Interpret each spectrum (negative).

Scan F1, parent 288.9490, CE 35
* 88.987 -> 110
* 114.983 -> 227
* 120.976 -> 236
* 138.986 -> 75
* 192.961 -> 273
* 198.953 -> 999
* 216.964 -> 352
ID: Reads as inorganic or metal-containing ion. Confidence 0.80. Elutes at 620 s.

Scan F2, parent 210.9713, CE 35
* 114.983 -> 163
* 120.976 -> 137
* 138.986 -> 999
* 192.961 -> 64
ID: Reads as inorganic or metal-containing ion. Confidence 0.80. Elutes at 620 s.

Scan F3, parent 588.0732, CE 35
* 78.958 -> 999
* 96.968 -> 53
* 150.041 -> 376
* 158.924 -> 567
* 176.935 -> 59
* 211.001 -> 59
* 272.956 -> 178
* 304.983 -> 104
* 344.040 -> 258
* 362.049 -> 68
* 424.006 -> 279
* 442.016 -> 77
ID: Ion formula C16H24N5O15P2-; adduct and structure open. Elutes at 623 s.

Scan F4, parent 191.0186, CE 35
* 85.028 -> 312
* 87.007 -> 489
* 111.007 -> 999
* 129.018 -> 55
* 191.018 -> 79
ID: Best ion formula, uncertain: C6H7O7-. The call may need more than this one scan. Elutes at 630 s.

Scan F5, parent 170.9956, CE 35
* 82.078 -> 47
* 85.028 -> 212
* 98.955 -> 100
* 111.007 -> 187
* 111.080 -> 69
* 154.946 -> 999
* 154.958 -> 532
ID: Best ion formula, uncertain: C3H7O6S-. The call may need more than this one scan. Much of the strong signal is not assigned to this ion. Elutes at 630 s.

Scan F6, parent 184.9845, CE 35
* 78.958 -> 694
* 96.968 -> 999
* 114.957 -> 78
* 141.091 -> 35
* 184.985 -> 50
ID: Reads as inorganic or metal-containing ion. Confidence 0.80. The spectrum may be mixed. Elutes at 630 s.

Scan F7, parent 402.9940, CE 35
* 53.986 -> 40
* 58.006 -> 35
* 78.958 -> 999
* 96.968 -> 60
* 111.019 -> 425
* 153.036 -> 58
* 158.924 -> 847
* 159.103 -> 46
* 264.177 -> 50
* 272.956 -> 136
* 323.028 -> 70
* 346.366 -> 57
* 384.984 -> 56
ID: Likely Uridine 5'-diphosphate, O=c1ccn(C2OC(COP(=O)(O)OP(=O)(O)O)C(O)C2O)c(=O)[nH]1 (C9H14N2O12P2, [M-H]-). Elutes at 634 s.

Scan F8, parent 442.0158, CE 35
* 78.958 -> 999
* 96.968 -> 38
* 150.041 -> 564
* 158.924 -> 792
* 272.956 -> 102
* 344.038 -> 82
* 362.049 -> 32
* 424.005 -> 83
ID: Likely Guanosine diphosphate, Nc1nc(=O)c2ncn(C3OC(COP(=O)(O)OP(=O)(O)O)C(O)C3O)c2[nH]1 (C10H15N5O11P2, [M-H]-). Elutes at 640 s.

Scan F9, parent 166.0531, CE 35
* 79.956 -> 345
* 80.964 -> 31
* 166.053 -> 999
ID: Best ion formula, uncertain: C7H9N3P-. May be an in-source fragment. Elutes at 647 s.

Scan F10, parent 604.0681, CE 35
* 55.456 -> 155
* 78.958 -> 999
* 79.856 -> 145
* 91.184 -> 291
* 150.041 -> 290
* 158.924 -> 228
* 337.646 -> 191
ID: Ion formula C16H24N5O16P2-; adduct and structure open. Elutes at 651 s.

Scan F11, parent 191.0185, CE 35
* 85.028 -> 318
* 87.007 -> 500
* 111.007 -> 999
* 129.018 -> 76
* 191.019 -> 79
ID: Ion formula C6H7O7-; adduct and structure open. This scan alone may not settle the call. Elutes at 654 s.

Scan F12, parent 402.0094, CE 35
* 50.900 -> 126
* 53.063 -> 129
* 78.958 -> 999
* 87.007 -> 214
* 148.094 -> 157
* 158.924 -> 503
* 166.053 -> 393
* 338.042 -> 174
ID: Likely Cytidine 5'-diphosphate, N=c1ccn(C2OC(COP(=O)(O)OP(=O)(O)O)C(O)C2O)c(O)n1 (C9H15N3O11P2, [M-H]-). Much of the strong signal is not assigned to this ion. Elutes at 654 s.

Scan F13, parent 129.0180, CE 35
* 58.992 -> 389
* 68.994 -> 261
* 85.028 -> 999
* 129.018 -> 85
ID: Best ion formula, uncertain: C5H5O4-. Elutes at 664 s.

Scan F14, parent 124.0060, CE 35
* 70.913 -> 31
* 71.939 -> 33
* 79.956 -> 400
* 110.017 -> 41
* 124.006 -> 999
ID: Reads as inorganic or metal-containing ion. Confidence 0.65. Elutes at 664 s.

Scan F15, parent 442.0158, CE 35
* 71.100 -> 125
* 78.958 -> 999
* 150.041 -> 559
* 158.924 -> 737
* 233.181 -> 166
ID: Likely Guanosine diphosphate, Nc1nc(=O)c2ncn(C3OC(COP(=O)(O)OP(=O)(O)O)C(O)C3O)c2[nH]1 (C10H15N5O11P2, [M-H]-). Much of the strong signal is not assigned to this ion. Elutes at 664 s.

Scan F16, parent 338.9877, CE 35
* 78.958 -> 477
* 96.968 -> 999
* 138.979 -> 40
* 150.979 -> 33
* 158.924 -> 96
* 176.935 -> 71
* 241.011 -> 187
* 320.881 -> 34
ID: Best ion formula, uncertain: C6H13O12P2-. The call may need more than this one scan. Elutes at 667 s.

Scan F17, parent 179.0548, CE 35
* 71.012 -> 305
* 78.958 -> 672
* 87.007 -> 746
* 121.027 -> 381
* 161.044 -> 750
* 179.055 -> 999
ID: Best ion formula, uncertain: C6H11O6-. The spectrum may be mixed. Elutes at 667 s.

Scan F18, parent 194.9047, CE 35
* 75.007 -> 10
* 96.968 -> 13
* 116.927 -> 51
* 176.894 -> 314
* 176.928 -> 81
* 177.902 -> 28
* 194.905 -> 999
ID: Reads as inorganic or metal-containing ion. Confidence 0.80. Elutes at 671 s.

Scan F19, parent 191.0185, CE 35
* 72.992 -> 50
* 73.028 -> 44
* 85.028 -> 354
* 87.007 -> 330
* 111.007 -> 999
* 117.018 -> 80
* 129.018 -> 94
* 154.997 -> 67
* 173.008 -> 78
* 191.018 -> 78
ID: Best ion formula, uncertain: C6H7O7-. The call may need more than this one scan. Elutes at 677 s.

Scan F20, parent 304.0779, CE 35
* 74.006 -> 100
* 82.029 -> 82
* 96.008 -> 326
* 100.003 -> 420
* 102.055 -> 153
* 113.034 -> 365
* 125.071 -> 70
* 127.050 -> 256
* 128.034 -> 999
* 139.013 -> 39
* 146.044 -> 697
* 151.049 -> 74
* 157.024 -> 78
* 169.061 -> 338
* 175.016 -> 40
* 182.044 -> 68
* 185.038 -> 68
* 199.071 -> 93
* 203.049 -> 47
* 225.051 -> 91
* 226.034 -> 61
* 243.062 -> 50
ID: C10H14N3O8-; most likely C10H15N3O8 as [M-H]-. No structure assigned. Elutes at 677 s.

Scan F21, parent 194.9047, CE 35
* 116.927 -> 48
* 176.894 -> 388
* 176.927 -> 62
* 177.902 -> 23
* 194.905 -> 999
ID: Reads as inorganic or metal-containing ion. Confidence 0.80. Elutes at 694 s.

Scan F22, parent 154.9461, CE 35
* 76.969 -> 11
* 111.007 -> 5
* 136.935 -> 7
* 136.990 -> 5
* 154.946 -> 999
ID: Reads as inorganic or metal-containing ion. This scan alone may not settle the call. Confidence 0.78. Elutes at 694 s.

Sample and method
Organism: Mus musculus
MS platform: Thermo Q Exactive Orbitrap
Method: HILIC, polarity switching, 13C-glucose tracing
Genotype: wild type
Material: placenta
Sample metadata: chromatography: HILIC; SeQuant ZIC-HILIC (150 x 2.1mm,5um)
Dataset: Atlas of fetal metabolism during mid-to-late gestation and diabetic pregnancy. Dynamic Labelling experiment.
